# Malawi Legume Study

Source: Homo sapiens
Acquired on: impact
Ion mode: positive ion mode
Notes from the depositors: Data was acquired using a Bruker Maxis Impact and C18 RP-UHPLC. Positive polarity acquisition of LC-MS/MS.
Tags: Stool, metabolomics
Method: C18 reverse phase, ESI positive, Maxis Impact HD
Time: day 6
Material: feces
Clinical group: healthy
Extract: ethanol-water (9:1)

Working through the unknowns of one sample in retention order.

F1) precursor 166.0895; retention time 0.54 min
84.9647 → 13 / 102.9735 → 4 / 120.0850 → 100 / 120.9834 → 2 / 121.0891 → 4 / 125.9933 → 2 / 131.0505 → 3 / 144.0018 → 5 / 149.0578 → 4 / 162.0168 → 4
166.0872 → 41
Best ion formula, uncertain: C6H16NO2S+. This scan alone may not settle the call. (p = 0.61).
Peak formulas, by exact mass: 120.0850: C5H14NS+ loss of CH2O2

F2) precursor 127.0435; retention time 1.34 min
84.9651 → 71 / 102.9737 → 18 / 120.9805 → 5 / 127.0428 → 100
Likely inorganic or metal-containing ion. (p = 0.80)

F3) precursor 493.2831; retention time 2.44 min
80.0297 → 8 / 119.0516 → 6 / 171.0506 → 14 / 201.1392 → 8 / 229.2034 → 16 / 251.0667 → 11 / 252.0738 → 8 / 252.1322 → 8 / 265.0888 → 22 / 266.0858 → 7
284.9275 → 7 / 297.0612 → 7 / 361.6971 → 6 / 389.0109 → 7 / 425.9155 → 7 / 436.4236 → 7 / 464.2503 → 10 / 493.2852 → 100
The ion is C28H37N4O4+. This scan alone may not settle the call.

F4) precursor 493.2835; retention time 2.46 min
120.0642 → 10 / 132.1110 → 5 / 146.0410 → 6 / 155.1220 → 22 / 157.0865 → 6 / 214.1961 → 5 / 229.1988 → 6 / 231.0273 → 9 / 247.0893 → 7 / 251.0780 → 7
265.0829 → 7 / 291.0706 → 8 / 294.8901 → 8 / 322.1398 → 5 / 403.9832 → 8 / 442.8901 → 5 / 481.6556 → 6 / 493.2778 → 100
The ion is C28H37N4O4+. This scan alone may not settle the call.

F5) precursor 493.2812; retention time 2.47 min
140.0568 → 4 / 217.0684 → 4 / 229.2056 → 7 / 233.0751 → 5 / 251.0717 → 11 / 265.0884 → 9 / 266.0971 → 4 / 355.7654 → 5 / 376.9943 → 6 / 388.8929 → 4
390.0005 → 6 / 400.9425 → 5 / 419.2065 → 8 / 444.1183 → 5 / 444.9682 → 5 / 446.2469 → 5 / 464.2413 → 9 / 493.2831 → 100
The ion is C28H37N4O4+. This scan alone may not settle the call.

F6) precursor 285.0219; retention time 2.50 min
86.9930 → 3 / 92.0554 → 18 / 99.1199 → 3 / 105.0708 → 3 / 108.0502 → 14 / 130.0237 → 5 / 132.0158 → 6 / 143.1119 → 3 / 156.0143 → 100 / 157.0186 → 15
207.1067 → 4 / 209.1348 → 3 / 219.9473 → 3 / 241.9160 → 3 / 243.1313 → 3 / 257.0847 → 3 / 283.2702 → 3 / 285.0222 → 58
The ion is C10H10ClN4O2S+. This scan alone may not settle the call. Some main peaks are unassigned, so the spectrum may be mixed.

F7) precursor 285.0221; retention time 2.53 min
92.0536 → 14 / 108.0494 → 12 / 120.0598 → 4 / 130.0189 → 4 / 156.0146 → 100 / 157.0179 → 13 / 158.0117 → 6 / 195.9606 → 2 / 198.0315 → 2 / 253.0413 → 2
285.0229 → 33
The ion is C10H10ClN4O2S+. This scan alone may not settle the call. Some main peaks are unassigned, so the spectrum may be mixed.

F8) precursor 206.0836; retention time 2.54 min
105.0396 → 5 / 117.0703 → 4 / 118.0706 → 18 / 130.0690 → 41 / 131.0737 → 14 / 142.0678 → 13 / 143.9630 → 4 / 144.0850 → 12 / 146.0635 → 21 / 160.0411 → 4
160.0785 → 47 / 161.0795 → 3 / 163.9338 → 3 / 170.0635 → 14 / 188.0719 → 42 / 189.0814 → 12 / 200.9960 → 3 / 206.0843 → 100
Best ion formula, uncertain: C8H16NO3S+. This scan alone may not settle the call. (p = 0.65).
Peak formulas, by exact mass: 130.0690: C6H12NS+ loss of C2H4O3; 142.0678: C7H12NS+ loss of CH2O2 + H2O; 144.0850: C7H14NS+ loss of CH2O3; 146.0635: C6H12NOS+ loss of C2H4O2; 160.0785: C7H14NOS+ loss of CH2O2; 170.0635: C8H12NOS+ loss of 2 H2O; 206.0843: precursor

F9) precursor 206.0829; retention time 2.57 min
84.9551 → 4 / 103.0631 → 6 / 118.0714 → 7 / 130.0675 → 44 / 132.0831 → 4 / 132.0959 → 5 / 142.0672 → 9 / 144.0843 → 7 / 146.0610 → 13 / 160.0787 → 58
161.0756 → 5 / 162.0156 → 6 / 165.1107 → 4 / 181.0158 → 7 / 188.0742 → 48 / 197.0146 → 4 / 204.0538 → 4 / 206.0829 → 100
Best ion formula, uncertain: C11H12NO3+. This scan alone may not settle the call.

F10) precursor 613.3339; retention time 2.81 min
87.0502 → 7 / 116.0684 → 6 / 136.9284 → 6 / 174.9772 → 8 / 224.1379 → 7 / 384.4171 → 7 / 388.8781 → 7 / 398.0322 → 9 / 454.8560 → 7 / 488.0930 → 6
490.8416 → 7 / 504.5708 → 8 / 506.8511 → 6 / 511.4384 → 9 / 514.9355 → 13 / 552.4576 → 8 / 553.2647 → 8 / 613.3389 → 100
Best ion formula, uncertain: C33H50NaO9+. Another ion of the same compound would help confirm this.

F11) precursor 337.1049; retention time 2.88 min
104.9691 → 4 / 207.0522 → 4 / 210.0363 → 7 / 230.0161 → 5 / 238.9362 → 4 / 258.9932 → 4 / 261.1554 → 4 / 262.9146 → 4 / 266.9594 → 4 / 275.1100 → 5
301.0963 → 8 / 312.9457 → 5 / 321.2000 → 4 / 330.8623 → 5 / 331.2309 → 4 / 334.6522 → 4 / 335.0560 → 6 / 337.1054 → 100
Best ion formula, uncertain: C18H18NaO5+. Another ion of the same compound would help confirm this.

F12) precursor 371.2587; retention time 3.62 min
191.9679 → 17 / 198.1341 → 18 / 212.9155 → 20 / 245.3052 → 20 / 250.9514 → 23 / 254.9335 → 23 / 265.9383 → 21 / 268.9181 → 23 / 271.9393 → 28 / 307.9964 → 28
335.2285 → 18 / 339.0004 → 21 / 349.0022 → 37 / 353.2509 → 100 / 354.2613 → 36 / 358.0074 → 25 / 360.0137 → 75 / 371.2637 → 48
Best ion formula, uncertain: C24H35O3+. Some main peaks are unassigned, so the spectrum may be mixed.

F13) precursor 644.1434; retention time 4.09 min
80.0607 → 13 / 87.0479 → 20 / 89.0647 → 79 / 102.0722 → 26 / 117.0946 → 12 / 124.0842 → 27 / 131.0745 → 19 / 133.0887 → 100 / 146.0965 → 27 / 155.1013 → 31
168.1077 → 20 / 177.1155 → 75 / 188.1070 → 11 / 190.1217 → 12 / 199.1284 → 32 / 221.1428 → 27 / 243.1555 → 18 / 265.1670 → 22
Fragments with one fitting formula: 146.0965 C10H12N+. No formula scored well. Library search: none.

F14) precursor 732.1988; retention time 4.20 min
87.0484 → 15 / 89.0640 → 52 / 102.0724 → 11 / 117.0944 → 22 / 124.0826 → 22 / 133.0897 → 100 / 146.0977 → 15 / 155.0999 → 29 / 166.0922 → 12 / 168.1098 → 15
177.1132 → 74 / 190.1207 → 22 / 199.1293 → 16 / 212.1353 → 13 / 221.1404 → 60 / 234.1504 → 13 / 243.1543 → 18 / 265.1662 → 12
Best ion formula, uncertain: C37H34NO15+. This scan alone may not settle the call. (p = 0.73).
Peak formulas, by exact mass: 177.1132: C8H17O4+; 234.1504: C14H20NO2+

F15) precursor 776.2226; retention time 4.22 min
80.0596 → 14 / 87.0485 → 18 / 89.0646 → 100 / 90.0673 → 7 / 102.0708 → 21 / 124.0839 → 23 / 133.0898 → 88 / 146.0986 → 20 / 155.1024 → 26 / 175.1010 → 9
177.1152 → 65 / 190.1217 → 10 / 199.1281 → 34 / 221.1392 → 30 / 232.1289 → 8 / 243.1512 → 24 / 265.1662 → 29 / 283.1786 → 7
Best ion formula, uncertain: C32H42NO21+. This scan alone may not settle the call. Some main peaks are unassigned, so the spectrum may be mixed.

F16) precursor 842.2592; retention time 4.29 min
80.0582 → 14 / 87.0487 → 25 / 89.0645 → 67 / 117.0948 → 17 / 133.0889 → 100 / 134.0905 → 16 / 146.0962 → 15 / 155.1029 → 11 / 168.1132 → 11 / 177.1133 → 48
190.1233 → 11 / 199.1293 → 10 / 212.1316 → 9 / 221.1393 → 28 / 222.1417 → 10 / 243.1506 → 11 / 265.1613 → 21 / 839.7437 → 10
Fragments with one fitting formula: 146.0962 C10H12N+. No formula scored well. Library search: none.

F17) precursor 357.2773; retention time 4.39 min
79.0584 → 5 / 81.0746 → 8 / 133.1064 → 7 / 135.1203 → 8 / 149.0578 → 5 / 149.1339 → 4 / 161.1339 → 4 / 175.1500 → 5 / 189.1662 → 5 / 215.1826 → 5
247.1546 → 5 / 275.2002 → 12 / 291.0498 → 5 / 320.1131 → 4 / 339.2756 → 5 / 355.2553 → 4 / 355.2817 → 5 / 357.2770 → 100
Best ion formula, uncertain: C24H37O2+. This scan alone may not settle the call.

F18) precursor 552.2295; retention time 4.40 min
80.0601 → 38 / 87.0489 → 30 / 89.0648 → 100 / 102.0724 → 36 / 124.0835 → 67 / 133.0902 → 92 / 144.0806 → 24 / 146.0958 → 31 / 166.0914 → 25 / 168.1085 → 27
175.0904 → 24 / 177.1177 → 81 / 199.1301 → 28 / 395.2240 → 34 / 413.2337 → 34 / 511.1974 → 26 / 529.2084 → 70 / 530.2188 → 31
Fragments with one fitting formula: 144.0806 C10H10N+. No formula scored well. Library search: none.

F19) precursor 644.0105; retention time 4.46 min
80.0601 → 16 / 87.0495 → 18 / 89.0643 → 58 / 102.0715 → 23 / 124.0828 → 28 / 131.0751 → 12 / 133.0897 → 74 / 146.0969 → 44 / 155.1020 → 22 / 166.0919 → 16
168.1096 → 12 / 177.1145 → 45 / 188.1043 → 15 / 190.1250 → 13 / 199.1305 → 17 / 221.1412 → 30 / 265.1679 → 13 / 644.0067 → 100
Fragments with one fitting formula: 146.0969 C10H12N+. No formula scored well. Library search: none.

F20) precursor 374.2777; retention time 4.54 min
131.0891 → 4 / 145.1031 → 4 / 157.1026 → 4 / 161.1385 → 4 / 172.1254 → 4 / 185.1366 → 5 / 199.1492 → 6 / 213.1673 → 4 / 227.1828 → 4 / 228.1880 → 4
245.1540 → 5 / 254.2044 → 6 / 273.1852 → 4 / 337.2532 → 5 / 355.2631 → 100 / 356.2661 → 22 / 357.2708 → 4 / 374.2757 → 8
Candidate ion formulas, none certain: C22H36N3O2+, score 0.17. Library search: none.

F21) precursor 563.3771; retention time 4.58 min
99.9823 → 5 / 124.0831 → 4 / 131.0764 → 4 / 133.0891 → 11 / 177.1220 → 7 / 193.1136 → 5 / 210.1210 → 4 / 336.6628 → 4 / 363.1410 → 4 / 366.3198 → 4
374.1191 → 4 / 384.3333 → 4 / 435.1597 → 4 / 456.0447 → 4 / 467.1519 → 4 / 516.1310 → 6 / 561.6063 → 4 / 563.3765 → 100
The ion is C27H56NaO10+. Another ion of the same compound would help confirm this.

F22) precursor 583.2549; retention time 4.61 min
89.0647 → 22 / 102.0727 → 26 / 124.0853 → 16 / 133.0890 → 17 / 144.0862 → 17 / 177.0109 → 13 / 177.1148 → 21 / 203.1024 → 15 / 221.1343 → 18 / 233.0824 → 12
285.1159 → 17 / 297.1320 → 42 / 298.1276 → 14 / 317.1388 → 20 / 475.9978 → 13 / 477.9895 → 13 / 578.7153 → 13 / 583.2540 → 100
Best ion formula, uncertain: C33H35N4O6+. This scan alone may not settle the call. (p = 0.81).
Peak formulas, by exact mass: 203.1024: C8H15N2O4+; 221.1343: C17H17+; 298.1276: C14H20NO6+

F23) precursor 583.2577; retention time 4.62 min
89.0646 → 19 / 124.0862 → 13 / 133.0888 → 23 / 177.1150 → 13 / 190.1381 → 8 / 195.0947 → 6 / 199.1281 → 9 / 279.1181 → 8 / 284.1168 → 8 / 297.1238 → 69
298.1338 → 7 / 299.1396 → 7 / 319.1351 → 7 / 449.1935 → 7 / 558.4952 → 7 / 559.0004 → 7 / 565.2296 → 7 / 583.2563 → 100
Best ion formula, uncertain: C33H35N4O6+. This scan alone may not settle the call. (p = 0.82).
Peak formulas, by exact mass: 124.0862: C6H10N3+; 279.1181: C22H15+; 284.1168: C19H14N3+; 297.1238: C17H17N2O3+; 298.1338: C20H16N3+; 299.1396: C17H19N2O3+; 449.1935: C27H29O6+; 583.2563: precursor

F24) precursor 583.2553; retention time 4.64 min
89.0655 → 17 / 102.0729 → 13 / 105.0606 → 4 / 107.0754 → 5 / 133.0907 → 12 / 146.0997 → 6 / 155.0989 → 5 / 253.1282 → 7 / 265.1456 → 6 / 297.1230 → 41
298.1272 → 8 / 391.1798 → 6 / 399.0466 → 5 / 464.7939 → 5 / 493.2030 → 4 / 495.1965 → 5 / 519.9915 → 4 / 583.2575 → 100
Best ion formula, uncertain: C33H35N4O6+.

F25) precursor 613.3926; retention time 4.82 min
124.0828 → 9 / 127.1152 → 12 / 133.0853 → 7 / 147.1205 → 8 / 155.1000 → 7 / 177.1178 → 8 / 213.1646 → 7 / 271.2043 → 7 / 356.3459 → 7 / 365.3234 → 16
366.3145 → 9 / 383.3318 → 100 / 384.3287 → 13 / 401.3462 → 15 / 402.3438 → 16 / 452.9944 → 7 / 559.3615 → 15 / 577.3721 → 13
Best ion formula, uncertain: C33H57O10+. Class: Steroids and steroid derivatives. (p = 0.58).
Structure candidates for C33H56O10 [M+H]+, most likely first: cholestane-3,7,12,25-tetrol-3-glucuronide, CC(CCCC(C)(C)O)C1CCC2C3C(O)CC4CC(OC5OC(C(=O)O)C(O)C(O)C5O)CCC4(C)C3CC(O)C12C 0.14; other 0.86
Peak formulas, by exact mass: 133.0853: C6H13O3+; 213.1646: C16H21+; 271.2043: C19H27O+; 383.3318: C27H43O+; 559.3615: C33H51O7+ loss of 3 H2O; 577.3721: C33H53O8+ loss of 2 H2O
